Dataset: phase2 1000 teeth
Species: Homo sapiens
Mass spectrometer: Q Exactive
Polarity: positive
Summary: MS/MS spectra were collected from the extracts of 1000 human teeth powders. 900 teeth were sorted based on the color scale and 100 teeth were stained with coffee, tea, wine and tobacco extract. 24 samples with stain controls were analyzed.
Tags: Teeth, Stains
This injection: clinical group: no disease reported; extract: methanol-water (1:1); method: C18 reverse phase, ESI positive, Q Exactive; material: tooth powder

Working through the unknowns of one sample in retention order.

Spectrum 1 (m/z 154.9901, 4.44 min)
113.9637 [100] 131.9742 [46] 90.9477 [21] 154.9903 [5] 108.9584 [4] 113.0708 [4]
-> Reads as inorganic or metal-containing ion.

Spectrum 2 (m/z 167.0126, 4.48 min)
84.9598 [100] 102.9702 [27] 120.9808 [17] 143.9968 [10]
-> Reads as inorganic or metal-containing ion.

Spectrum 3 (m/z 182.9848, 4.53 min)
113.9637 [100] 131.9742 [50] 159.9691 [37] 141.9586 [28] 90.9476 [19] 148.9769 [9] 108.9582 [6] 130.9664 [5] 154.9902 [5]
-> Probably not a sample metabolite as such: iron adduct ion, FeC5H7N2O2+.

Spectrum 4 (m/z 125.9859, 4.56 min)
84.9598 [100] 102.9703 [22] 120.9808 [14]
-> Probably not a sample metabolite as such: calcium adduct ion, CaC3H4NO2+.

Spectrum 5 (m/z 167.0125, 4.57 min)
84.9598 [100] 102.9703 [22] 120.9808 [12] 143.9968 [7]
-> Reads as inorganic or metal-containing ion.

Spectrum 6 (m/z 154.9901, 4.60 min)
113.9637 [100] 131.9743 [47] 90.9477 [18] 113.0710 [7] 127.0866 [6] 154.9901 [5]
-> Reads as inorganic or metal-containing ion.

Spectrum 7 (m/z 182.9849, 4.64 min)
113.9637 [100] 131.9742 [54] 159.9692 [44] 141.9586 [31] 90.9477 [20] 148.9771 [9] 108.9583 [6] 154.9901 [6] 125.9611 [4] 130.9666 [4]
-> Probably not a sample metabolite as such: iron adduct ion, FeC5H7N2O2+.

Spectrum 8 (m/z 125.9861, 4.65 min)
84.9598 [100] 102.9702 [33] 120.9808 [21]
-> Probably not a sample metabolite as such: calcium adduct ion, CaC3H4NO2+.

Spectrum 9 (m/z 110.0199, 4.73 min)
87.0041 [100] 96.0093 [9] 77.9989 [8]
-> Probably not a sample metabolite as such: magnesium adduct ion, MgC2H4N3O+. A better scan would help confirm this.

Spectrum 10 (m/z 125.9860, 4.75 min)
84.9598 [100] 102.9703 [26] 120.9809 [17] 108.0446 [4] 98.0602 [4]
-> Probably not a sample metabolite as such: calcium adduct ion, CaC3H4NO2+.

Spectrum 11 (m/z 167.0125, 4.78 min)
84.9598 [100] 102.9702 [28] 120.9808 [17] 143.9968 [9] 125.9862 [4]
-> Reads as inorganic or metal-containing ion.

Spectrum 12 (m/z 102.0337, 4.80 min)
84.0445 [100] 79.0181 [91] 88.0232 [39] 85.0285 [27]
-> No confident formula. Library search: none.

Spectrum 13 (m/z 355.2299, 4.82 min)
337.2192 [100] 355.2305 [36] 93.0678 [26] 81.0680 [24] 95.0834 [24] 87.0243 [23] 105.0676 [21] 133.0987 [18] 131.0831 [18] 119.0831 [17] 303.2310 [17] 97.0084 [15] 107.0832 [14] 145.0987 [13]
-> Mass differences fit H2O to 337.2192. Best ion formula, uncertain: C20H35O3S+. A better scan would help confirm this. Much of the strong signal is not assigned to this ion.

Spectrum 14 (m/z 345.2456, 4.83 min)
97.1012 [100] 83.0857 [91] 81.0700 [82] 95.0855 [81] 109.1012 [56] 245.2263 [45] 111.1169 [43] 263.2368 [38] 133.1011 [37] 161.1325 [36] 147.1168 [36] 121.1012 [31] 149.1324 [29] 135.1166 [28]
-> Candidate ion formulas, none certain: C19H37O3S+ 0.69. Under C19H37O3S+: fragments: 97.1012 C7H13+, 83.0857 C6H11+. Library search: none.

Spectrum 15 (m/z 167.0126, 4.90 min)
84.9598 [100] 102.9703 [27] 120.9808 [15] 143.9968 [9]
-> Reads as inorganic or metal-containing ion.

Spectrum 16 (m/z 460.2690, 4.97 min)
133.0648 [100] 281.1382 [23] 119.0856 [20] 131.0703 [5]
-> Fragments: 281.1382 C15H21O5+, 133.0648 C9H9O+. Best ion formula, uncertain: C26H38NO6+.

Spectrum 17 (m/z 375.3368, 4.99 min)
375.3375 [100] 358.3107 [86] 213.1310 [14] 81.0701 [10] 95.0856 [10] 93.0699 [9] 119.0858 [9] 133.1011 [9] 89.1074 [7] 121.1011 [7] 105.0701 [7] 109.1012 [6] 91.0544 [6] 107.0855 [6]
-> Mass differences fit NH3 to 358.3107. Tentatively the lipid FA 21:4 amide of 1,3-diaminopropane (C24H42N2O, [M+H]+).

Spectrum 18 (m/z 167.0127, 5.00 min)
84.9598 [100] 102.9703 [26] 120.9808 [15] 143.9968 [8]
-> Reads as inorganic or metal-containing ion.

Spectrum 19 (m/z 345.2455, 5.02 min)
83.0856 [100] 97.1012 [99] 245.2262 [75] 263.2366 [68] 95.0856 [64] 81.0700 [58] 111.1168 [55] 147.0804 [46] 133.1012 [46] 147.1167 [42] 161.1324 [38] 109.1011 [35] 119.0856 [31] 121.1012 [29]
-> Fragments with one fitting formula: 111.1168 C8H15+, 97.1012 C7H13+, 95.0856 C7H11+, 83.0856 C6H11+, 81.0700 C6H9+. Candidate ion formulas, none certain: C19H37O3S+ 0.42. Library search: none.

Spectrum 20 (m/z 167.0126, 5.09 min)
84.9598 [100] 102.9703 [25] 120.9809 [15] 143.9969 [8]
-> Reads as inorganic or metal-containing ion.

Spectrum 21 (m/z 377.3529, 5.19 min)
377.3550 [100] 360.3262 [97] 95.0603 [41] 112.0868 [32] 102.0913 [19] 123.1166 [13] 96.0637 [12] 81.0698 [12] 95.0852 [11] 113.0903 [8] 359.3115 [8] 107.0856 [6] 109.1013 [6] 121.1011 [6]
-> Mass differences fit NH3 to 360.3262. Fragments with one fitting formula: 123.1166 C9H15+, 112.0868 C5H10N3+, 102.0913 C5H12NO+, 95.0603 C5H7N2+, 81.0698 C6H9+. No confident formula. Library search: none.

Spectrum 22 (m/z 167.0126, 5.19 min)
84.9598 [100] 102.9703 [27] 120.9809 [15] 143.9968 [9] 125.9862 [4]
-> Reads as inorganic or metal-containing ion.

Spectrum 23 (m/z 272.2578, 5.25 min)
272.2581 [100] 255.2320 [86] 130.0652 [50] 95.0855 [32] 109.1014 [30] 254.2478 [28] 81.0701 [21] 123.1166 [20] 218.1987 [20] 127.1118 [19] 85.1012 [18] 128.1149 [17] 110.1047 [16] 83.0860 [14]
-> Mass differences fit NH3 to 255.2320, H2O to 254.2478. Main product ions: 255.2320 C16H31O2+, 109.1014 C8H13+, 95.0855 C7H11+. [M+H]+ of C16H33NO2; a weak lead is Myristoyl Ethanolamide, CCCCCCCCCCCCCC(=O)NCCO or something close to it.
Structure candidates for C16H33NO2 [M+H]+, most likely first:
  Myristoyl Ethanolamide, CCCCCCCCCCCCCC(=O)NCCO 60%
  N-(3-hydroxypropyl)tridecanamide, CCCCCCCCCCCCC(=O)NCCCO 8%
  not listed 32%

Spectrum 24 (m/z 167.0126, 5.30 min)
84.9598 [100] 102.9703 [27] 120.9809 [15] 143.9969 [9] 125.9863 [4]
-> Reads as inorganic or metal-containing ion.

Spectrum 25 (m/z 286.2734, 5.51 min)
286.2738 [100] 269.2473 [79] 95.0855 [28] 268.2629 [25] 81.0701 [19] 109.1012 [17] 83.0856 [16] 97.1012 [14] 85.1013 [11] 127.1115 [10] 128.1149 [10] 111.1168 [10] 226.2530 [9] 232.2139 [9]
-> Mass differences fit NH3 to 269.2473, H2O to 268.2629, C2H4O2 to 226.2530. Assigned ions: 269.2473 C17H33O2+, 95.0855 C7H11+. Likely Pentadecanoyl Ethanolamide, CCCCCCCCCCCCCCC(=O)NCCO or a close isomer (C17H35NO2, [M+H]+).
Structure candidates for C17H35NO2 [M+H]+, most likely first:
  Pentadecanoyl Ethanolamide, CCCCCCCCCCCCCCC(=O)NCCO 10%
  not listed 90%

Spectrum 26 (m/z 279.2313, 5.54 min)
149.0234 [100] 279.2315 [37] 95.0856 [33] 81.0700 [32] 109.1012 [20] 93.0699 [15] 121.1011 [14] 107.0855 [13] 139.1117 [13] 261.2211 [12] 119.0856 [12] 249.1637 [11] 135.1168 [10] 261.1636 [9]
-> Mass differences fit H2O to 261.2211. Ion formula C18H31O2+; adduct and structure open.

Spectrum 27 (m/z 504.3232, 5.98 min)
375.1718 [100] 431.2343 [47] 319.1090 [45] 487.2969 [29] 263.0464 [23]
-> Mass differences fit NH3 to 487.2969. Fragment formulas: 431.2343 C25H36O4P+, 375.1718 C21H28O4P+, 319.1090 C17H20O4P+. Tentatively CC(C)(C)c1cc2c(c(C(C)(C)C)c1)OP(=O)(O)Oc1c(cc(C(C)(C)C)cc1C(C)(C)C)C2 (C29H43O4P, [M+NH4]+).
Structure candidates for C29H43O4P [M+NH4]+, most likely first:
  CC(C)(C)c1cc2c(c(C(C)(C)C)c1)OP(=O)(O)Oc1c(cc(C(C)(C)C)cc1C(C)(C)C)C2 63%
  not listed 37%

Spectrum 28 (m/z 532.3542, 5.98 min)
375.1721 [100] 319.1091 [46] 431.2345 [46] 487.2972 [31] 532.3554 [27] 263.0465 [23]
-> Mass differences fit C2H7N to 487.2972. Candidate ion formulas, none certain: C31H51NO4P+ 0.37. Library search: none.

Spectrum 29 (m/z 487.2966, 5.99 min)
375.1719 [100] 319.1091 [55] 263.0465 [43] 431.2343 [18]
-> Mass differences fit C4H8 to 431.2343. Tentatively CC(C)(C)c1cc2c(c(C(C)(C)C)c1)OP(=O)(O)Oc1c(cc(C(C)(C)C)cc1C(C)(C)C)C2 (C29H43O4P, [M+H]+).
Structure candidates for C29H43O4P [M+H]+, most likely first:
  CC(C)(C)c1cc2c(c(C(C)(C)C)c1)OP(=O)(O)Oc1c(cc(C(C)(C)C)cc1C(C)(C)C)C2 54%
  CC(C)(C)c1ccc2c(C(C)(C)C)c1Cc1c(C(C)(C)C)ccc(c1C(C)(C)C)OP(=O)(O)O2 4%
  COP1(=O)Oc2c(cc(C(C)(C)C)cc2C(C)(C)C)-c2cc(C(C)(C)C)cc(C(C)(C)C)c2O1 4%
  CC(C)(C)c1cc2c(c(C(C)(C)C)c1)Cc1c(cc(C(C)(C)C)cc1C(C)(C)C)OP(=O)(O)O2 4%
  not listed 34%
